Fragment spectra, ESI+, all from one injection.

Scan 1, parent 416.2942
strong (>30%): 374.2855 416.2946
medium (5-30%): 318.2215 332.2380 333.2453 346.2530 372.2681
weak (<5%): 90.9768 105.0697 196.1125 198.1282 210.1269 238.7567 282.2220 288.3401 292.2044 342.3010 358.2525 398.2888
Candidate ion formulas, none certain: C29H38NO+ (73% of fragment height); C21H42N3O3S+ (86% of fragment height). Top candidate: [M+H]+ of C29H37NO. Assuming C29H38NO+: main product ions: 374.2855 C27H36N+, 372.2681 C27H34N+, 358.2525 C26H32N+, 346.2530 C25H32N+, 332.2380 C24H30N+, 318.2215 C23H28N+, 282.2220 C20H28N+, 198.1282 C14H16N+, 196.1125 C14H14N+, 105.0697 C8H9+. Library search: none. Retention 373 s.

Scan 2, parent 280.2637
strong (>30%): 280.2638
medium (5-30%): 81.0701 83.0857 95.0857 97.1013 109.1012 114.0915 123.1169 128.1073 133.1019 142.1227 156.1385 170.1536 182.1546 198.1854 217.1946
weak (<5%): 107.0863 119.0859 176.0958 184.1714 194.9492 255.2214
A weak lead: FA 18:2 amide, C18H33NO, [M+H]+. Retention 375 s.
Peaks:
- 280.2638 = C18H34NO+ (precursor)
- 217.1946 = C16H25+
- 198.1854 = C12H24NO+
- 182.1546 = C11H20NO+
- 170.1536 = C10H20NO+
- 156.1385 = C9H18NO+
- 142.1227 = C8H16NO+
- 133.1019 = C10H13+
- 128.1073 = C7H14NO+
- 123.1169 = C9H15+
- 119.0859 = C9H11+
- 114.0915 = C6H12NO+
- 109.1012 = C8H13+
- 107.0863 = C8H11+
- 97.1013 = C7H13+
- 95.0857 = C7H11+
- 83.0857 = C6H11+
- 81.0701 = C6H9+

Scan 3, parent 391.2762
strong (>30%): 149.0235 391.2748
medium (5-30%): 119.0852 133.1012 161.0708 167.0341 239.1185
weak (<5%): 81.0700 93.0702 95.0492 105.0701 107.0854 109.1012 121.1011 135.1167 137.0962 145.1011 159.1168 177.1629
Low-mass fragments fit 145.1011 C11H13+, 133.1012 C10H13+, 119.0852 C9H11+, 109.1012 C8H13+, 105.0701 C8H9+, 93.0702 C7H9+, 81.0700 C6H9+. No formula scored well. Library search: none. Retention 378 s.

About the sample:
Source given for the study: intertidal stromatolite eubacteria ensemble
Acquired on: Q Exactive
Preparation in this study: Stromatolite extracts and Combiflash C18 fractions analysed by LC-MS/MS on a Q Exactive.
Setting: intertidal pool
Data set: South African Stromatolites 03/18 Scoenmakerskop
